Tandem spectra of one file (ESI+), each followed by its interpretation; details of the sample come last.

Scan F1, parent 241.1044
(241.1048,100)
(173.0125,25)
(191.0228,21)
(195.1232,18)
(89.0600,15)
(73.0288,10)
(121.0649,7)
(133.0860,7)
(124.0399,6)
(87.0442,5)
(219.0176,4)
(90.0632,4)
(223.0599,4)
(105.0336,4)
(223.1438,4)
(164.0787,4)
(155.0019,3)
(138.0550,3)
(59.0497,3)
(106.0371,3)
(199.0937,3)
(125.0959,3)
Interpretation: Ion formula probably C10H18NaO5+. This ion alone may not settle the call. Elutes at 0.5 min.

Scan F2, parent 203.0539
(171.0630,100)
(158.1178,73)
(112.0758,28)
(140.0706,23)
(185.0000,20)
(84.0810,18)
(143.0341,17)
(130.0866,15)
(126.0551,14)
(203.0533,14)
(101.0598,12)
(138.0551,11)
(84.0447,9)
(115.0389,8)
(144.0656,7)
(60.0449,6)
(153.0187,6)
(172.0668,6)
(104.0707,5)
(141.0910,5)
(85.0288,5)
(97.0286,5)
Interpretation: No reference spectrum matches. Formula: undetermined. Neutral losses: C2H4O2 to 143.0341. By mass alone: 115.0389 C5H7O3+, 84.0447 C4H6NO+, 60.0449 C2H6NO+. Elutes at 0.5 min.

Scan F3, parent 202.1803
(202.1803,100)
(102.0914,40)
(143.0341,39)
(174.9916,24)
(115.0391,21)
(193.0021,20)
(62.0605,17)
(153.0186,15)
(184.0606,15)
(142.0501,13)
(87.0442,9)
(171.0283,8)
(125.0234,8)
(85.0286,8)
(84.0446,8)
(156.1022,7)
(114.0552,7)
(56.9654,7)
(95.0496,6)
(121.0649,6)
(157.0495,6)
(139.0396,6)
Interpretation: The ion is C11H24NO2+. Elutes at 0.4 min.

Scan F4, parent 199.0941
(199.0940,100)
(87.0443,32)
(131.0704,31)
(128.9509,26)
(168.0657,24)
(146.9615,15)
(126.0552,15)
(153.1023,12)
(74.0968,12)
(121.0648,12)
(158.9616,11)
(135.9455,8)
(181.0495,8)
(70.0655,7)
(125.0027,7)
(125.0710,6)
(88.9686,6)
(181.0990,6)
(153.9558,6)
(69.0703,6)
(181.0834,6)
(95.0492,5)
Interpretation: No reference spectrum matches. Formula: undetermined. Neutral losses: H2O to 181.0834. By mass alone: 87.0443 C4H7O2+, 70.0655 C4H8N+, 69.0703 C5H9+. Often a marker: 70.0655 (proline immonium); isomers are possible. Elutes at 0.5 min.

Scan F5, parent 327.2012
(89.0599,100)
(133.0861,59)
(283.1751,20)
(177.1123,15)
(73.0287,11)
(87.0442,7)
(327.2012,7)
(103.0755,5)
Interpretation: [M+H]+ of C14H30O8; best candidate, uncertain: heptaethylene glycol, OCCOCCOCCOCCOCCOCCOCCO. Class: Organooxygen compounds. Elutes at 0.4 min.
Possible structures for C14H30O8 [M+H]+ (probability): 0.58 heptaethylene glycol, OCCOCCOCCOCCOCCOCCOCCO; 0.42 not listed
Peak formulas, by exact mass: m/z 73.0287 C3H5O2+; m/z 87.0442 C4H7O2+; m/z 89.0599 C4H9O2+; m/z 103.0755 C5H11O2+; m/z 133.0861 C6H13O3+; m/z 177.1123 C8H17O4+; m/z 283.1751 C12H27O7+; m/z 327.2012 C14H31O8+ (precursor)

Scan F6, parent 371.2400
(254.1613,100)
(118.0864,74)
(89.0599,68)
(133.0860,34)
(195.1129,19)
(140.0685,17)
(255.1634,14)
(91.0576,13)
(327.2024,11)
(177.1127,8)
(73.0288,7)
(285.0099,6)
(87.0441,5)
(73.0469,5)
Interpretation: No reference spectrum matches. Formula: undetermined. By mass alone: 118.0864 C5H12NO2+, 89.0599 C4H9O2+, 87.0441 C4H7O2+, 73.0288 C3H5O2+. Often a marker: 89.0599 (polyethylene glycol unit); isomers are possible. Elutes at 0.5 min.

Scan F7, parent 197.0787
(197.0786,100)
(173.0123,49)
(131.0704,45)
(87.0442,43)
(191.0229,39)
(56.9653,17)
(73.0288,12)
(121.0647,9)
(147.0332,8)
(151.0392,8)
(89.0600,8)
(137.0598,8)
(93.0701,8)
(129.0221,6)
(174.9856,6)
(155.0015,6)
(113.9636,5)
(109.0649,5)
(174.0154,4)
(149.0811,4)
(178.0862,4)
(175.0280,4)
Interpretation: Ion formula probably C8H14NaO4+. A better scan would help confirm this. Elutes at 0.5 min.

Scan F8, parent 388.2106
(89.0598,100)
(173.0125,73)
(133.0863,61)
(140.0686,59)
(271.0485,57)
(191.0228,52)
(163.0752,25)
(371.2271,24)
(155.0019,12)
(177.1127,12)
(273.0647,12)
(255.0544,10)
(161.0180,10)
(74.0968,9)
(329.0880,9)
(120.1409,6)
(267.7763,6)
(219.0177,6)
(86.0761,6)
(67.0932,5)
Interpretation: Ion formula probably C22H30NO5+. A better scan would help confirm this. Elutes at 0.5 min.
Peak formulas, by exact mass: m/z 74.0968 C4H12N+; m/z 163.0752 C10H11O2+; m/z 191.0228 C9H5NO4+•

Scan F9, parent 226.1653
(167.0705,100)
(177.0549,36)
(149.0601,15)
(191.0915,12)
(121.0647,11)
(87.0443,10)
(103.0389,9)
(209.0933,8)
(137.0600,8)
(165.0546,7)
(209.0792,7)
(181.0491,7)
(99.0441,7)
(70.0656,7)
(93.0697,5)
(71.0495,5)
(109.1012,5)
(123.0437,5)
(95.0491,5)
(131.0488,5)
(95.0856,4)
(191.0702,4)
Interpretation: Ion formula probably C9H24NO5+. The call may need more than this one scan. Some main peaks are unassigned, so the spectrum may be mixed. Elutes at 0.5 min.

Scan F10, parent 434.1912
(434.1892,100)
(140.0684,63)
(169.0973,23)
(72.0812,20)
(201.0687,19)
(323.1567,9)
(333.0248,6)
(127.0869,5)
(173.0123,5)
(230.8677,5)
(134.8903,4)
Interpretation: Ion formula probably C17H32N5O4S2+. A better scan would help confirm this. Elutes at 0.5 min.
Peak formulas, by exact mass: m/z 72.0812 C4H10N+; m/z 127.0869 C6H11N2O+; m/z 140.0684 C5H8N4O+•; m/z 169.0973 C8H13N2O2+; m/z 173.0123 C4H5N4O2S+; m/z 201.0687 C8H13N2O2S+; m/z 323.1567 C12H27N4O2S2+; m/z 434.1892 C17H32N5O4S2+ (precursor)

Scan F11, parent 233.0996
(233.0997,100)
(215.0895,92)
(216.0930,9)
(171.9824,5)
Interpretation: Ion formula probably C8H18NaO6+. Elutes at 0.5 min.
Peak formulas, by exact mass: m/z 215.0895 C8H16NaO5+; m/z 233.0997 C8H18NaO6+ (precursor)

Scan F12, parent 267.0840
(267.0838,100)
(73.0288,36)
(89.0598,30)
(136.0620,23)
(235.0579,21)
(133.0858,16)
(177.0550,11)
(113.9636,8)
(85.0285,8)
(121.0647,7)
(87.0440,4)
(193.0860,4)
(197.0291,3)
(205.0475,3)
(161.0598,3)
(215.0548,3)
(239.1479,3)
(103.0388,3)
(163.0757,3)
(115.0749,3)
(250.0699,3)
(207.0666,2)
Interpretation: Ion formula probably C11H16NaO6+. A better scan would help confirm this. Elutes at 0.5 min.
Peak formulas, by exact mass: m/z 73.0288 C3H5O2+; m/z 85.0285 C4H5O2+; m/z 87.0440 C4H7O2+; m/z 89.0598 C4H9O2+; m/z 103.0388 C4H7O3+; m/z 115.0749 C6H11O2+; m/z 121.0647 C8H9O+; m/z 133.0858 C6H13O3+; m/z 161.0598 C10H9O2+; m/z 163.0757 C10H11O2+; m/z 177.0550 C10H9O3+; m/z 193.0860 C11H13O3+; m/z 205.0475 C9H10NaO4+; m/z 207.0666 C11H11O4+; m/z 215.0548 C9H11O6+; m/z 235.0579 C10H12NaO5+; m/z 267.0838 C11H16NaO6+ (precursor)

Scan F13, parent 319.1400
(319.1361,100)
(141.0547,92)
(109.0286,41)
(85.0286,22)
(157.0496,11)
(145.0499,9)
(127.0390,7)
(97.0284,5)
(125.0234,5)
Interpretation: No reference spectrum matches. Formula candidates: C14H23O8+, score 0.50; C15H19N4O4+, score 0.33. By mass alone: 85.0286 C4H5O2+. Elutes at 0.5 min.

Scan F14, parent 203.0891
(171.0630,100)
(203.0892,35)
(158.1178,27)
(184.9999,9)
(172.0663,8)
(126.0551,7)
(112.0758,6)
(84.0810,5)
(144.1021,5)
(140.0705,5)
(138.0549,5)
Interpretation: Likely formula C7H16O5 ([M+Na]+, ion C7H16NaO5+). A better scan would help confirm this. Elutes at 0.5 min.
Possible structures for C7H16O5 [M+Na]+ (probability): 0.07 COC(CC(O)C(O)CO)OC (in silico); 0.04 COC(OC)C(O)C(O)C(C)O (in silico); 0.89 not listed
Peak formulas, by exact mass: m/z 171.0630 C6H12NaO4+; m/z 203.0892 C7H16NaO5+ (precursor)

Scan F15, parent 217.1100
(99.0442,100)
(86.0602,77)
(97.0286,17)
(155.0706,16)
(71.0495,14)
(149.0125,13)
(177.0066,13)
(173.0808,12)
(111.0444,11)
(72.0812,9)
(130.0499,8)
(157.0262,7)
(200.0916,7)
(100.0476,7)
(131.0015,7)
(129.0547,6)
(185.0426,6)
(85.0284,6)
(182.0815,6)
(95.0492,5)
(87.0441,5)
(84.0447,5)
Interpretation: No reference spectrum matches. Formula: undetermined. By mass alone: 86.0602 C4H8NO+, 72.0812 C4H10N+. Elutes at 0.5 min.

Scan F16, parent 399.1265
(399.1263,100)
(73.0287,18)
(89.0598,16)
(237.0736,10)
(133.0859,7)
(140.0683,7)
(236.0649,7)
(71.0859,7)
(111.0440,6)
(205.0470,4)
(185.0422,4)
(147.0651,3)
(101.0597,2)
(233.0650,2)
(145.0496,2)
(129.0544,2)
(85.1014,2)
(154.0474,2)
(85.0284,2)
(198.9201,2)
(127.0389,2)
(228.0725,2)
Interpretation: Ion formula probably C16H24NaO10+. Elutes at 0.4 min.
Peak formulas, by exact mass: m/z 71.0859 C5H11+; m/z 73.0287 C3H5O2+; m/z 85.0284 C4H5O2+; m/z 85.1014 C6H13+; m/z 89.0598 C4H9O2+; m/z 101.0597 C5H9O2+; m/z 111.0440 C6H7O2+; m/z 127.0389 C6H7O3+; m/z 129.0544 C6H9O3+; m/z 133.0859 C6H13O3+; m/z 145.0496 C6H9O4+; m/z 147.0651 C6H11O4+; m/z 185.0422 C6H10NaO5+; m/z 205.0470 C9H10NaO4+; m/z 236.0649 C10H13NaO5+•; m/z 237.0736 C10H14NaO5+; m/z 399.1263 C16H24NaO10+ (precursor)

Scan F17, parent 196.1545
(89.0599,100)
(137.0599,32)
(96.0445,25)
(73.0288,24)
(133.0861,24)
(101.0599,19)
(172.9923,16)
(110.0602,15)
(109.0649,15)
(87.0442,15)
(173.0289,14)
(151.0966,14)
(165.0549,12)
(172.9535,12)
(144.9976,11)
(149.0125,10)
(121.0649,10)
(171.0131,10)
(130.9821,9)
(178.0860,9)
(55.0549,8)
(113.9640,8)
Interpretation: Ion formula probably C8H22NO4+. Elutes at 0.4 min.
Possible structures for C8H18O4 [M+NH4]+ (probability): 0.21 2-[2-(2-Ethoxyethoxy)ethoxy]ethanol, CCOCCOCCOCCO; 0.79 not listed
Peak formulas, by exact mass: m/z 55.0549 C4H7+; m/z 73.0288 C3H5O2+; m/z 87.0442 C4H7O2+; m/z 89.0599 C4H9O2+; m/z 101.0599 C5H9O2+; m/z 133.0861 C6H13O3+; m/z 151.0966 C6H15O4+

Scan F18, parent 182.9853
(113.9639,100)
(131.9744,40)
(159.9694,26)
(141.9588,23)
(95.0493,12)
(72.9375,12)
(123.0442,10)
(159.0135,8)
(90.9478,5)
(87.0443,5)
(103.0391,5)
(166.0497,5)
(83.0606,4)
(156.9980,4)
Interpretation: Likely inorganic or metal-containing ion. Elutes at 0.4 min.

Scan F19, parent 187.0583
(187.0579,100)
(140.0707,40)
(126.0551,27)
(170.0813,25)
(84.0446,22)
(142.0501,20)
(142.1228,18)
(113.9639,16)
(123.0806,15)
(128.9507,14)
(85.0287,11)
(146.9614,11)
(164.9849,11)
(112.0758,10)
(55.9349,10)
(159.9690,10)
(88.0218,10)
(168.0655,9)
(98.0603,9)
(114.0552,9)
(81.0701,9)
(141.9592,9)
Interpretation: Ion formula probably C6H12NaO5+. The call may need more than this one scan. Some main peaks are unassigned, so the spectrum may be mixed. Elutes at 0.4 min.

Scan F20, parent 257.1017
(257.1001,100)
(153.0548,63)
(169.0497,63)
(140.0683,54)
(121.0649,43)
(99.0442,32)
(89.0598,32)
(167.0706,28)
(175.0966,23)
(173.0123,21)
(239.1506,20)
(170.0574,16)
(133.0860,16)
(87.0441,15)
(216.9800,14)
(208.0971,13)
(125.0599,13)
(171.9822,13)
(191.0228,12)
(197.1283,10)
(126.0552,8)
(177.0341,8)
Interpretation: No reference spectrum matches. Formula: undetermined. Neutral losses: C5H8O4 to 125.0599. By mass alone: 89.0598 C4H9O2+, 87.0441 C4H7O2+. Often a marker: 89.0598 (polyethylene glycol unit); isomers are possible. Elutes at 0.5 min.

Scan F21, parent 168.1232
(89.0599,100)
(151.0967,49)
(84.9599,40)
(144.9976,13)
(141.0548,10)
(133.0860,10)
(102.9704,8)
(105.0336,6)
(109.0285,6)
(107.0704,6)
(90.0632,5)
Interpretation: [M+NH4]+ of C6H14O4; best candidate, uncertain: Triethylene glycol, OCCOCCOCCO. Elutes at 0.4 min.
Possible structures for C6H14O4 [M+NH4]+ (probability): 0.69 Triethylene glycol, OCCOCCOCCO; 0.31 not listed
Peak formulas, by exact mass: m/z 89.0599 C4H9O2+; m/z 107.0704 C4H11O3+; m/z 133.0860 C6H13O3+; m/z 151.0967 C6H15O4+

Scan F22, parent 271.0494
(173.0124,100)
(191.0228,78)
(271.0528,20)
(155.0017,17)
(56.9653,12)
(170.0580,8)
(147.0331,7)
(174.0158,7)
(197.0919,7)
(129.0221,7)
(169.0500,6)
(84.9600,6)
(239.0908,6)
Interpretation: Likely metal adduct ion. Elutes at 0.5 min.

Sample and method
Sample origin: Homo sapiens
Instrument: Q Exactive
Time: day 8
Extract: ethanol-water (9:1)
Material: feces
Method: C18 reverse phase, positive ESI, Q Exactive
